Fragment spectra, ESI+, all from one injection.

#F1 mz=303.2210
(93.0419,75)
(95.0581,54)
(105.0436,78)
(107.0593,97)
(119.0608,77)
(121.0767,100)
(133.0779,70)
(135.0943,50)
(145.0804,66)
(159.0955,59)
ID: Unassigned. Retention time: 5 s.

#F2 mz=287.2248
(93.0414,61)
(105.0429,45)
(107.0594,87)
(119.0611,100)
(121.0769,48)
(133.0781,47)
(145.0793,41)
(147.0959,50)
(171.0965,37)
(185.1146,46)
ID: No confident match or formula. Retention time: 11 s.

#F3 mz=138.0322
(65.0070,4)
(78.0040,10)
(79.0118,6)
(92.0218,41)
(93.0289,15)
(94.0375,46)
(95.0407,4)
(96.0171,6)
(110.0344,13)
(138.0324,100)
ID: Unassigned. Retention time: 14 s.

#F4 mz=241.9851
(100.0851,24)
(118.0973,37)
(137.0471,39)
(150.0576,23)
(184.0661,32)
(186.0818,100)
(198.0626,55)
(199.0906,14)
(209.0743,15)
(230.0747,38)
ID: Likely inorganic or metal-containing ion. This scan alone may not settle the call. Estimated probability 0.78. Retention time: 15 s.

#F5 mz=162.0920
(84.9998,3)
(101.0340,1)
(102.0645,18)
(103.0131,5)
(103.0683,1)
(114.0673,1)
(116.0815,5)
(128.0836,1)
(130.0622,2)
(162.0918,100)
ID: Not annotated. Retention time: 16 s.

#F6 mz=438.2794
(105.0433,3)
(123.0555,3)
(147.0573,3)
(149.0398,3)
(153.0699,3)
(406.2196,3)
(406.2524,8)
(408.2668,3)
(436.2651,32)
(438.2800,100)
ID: Losses from the precursor: CH4O to 406.2524. Small ions: 123.0555 C6H7N2O+. Retention time: 22 s.

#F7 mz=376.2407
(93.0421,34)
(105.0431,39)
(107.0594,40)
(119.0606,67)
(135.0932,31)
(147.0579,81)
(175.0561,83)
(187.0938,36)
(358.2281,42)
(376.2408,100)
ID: Small ions: 119.0606 C7H7N2+. Retention time: 30 s.

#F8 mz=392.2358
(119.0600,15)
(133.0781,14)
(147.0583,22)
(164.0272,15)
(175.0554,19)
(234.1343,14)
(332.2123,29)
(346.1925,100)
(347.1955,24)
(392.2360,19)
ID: Losses from the precursor: C2H6O to 346.1925. Small ions: 119.0600 C7H7N2+. Retention time: 33 s.

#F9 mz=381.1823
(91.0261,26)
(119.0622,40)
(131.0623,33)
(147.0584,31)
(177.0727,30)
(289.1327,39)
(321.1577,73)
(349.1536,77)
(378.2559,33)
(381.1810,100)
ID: Composition C22H25N2O4+; not identified further. This scan alone may not settle the call. Retention time: 33 s.

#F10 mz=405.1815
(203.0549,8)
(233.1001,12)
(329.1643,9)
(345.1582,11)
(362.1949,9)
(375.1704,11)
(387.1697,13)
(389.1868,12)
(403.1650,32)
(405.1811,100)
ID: Tentative composition C24H25N2O4+. Retention time: 35 s.

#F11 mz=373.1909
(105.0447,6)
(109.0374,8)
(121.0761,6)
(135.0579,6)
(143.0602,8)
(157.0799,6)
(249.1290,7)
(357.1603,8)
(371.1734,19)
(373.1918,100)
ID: Small ions: 143.0602 C9H7N2+, 105.0447 C6H5N2+. Retention time: 37 s.

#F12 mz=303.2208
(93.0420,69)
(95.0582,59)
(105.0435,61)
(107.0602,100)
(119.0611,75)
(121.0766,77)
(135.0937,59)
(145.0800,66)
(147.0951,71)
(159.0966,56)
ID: Unknown. Retention time: 39 s.

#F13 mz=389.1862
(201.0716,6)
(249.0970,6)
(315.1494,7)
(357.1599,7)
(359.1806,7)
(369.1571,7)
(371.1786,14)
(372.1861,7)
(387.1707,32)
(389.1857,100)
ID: Tentative composition C24H25N2O3+. This scan alone may not settle the call. Retention time: 42 s.

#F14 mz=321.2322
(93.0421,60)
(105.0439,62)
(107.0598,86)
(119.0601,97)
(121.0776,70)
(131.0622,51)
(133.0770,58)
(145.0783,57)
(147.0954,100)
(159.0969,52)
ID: Small ions: 119.0601 C7H7N2+, 107.0598 C6H7N2+. Retention time: 49 s.

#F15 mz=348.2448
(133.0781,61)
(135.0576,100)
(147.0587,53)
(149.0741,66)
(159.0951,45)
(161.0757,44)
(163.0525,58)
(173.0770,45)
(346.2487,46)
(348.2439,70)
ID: Not annotated. Retention time: 50 s.

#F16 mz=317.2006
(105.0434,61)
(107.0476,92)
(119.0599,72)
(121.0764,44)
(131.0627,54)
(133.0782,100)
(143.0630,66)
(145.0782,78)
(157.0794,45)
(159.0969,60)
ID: Small ions: 119.0599 C7H7N2+. Retention time: 54 s.

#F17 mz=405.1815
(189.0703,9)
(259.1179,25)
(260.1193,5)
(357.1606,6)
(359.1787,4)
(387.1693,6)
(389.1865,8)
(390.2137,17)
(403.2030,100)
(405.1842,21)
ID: Tentative composition C24H25N2O4+. This scan alone may not settle the call. Some main peaks are unassigned, so the spectrum may be mixed. Retention time: 56 s.

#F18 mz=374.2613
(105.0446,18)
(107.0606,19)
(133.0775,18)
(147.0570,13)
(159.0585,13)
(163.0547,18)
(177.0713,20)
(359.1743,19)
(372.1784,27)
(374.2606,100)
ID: Small ions: 163.0547 C13H7+, 107.0606 C6H7N2+, 105.0446 C6H5N2+. Retention time: 63 s.

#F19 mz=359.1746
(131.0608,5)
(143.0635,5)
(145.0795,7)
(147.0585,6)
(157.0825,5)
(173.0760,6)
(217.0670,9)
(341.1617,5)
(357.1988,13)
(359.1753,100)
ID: No annotation. Retention time: 64 s.

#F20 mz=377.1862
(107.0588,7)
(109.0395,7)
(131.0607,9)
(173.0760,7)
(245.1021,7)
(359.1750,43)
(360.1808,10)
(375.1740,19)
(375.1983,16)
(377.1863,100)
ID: Losses from the precursor: H2O to 359.1750. Small ions: 109.0395 C5H5N2O+. Retention time: 64 s.

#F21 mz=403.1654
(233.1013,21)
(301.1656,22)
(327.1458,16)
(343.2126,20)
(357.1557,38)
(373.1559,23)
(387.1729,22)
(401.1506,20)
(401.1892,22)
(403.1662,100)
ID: No annotation. Retention time: 71 s.

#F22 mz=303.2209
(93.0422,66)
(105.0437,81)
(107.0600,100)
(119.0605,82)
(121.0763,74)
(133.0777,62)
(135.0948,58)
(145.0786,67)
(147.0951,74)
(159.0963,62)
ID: Unknown. Retention time: 77 s.

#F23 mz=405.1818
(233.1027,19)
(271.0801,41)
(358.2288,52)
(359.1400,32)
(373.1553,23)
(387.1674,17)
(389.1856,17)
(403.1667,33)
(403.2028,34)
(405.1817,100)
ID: Tentative composition C24H25N2O4+. This scan alone may not settle the call. Retention time: 80 s.

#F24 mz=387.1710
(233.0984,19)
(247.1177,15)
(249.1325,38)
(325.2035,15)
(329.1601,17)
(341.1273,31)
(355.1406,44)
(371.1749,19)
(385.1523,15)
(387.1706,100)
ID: Tentative composition C24H23N2O3+. Another ion of the same compound would help confirm this. Retention time: 81 s.

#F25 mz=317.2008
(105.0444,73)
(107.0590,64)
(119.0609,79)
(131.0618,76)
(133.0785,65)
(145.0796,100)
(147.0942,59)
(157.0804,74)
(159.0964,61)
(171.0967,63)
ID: Small ions: 119.0609 C7H7N2+, 105.0444 C6H5N2+. Retention time: 91 s.

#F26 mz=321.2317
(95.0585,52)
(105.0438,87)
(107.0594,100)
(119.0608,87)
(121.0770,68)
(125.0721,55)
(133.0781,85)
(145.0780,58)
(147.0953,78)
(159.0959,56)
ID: Small ions: 119.0608 C7H7N2+. Retention time: 99 s.

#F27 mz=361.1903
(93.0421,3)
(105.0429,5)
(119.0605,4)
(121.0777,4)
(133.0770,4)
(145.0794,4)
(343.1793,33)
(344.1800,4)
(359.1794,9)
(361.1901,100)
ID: Tentative composition C21H26N2NaO2+. Estimated probability 0.51. Retention time: 102 s.
Peaks:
m/z 361.1901 C21H26N2NaO2+ precursor
m/z 343.1793 C21H24N2NaO+ (loss of H2O)
m/z 119.0605 C7H7N2+
m/z 105.0429 C4H6N2Na+
m/z 93.0421 C3H6N2Na+

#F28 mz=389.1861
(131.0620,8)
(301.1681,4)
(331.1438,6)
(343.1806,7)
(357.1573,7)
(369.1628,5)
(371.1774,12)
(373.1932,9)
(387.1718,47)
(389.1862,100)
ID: Losses from the precursor: CH2O2 to 343.1806. Retention time: 102 s.

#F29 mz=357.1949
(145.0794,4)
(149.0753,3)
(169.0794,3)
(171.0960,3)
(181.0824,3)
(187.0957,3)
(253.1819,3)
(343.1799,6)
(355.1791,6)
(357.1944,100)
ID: No annotation. Retention time: 104 s.

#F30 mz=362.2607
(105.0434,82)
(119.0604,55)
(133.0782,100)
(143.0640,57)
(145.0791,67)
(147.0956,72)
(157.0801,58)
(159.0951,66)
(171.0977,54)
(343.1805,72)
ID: Small ions: 119.0604 C7H7N2+. Retention time: 114 s.

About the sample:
Source: Sarcophyton glaucum
Instrument: maXis
Method: C18 reverse phase, ESI positive, maXis
Setting: marine, 5-30 m depth
Material: soft coral, dried
Extract: dichloromethane-methanol (1:1)
Title: Indonesian Marine Soft Coral in Sabang Island 2020
Accession: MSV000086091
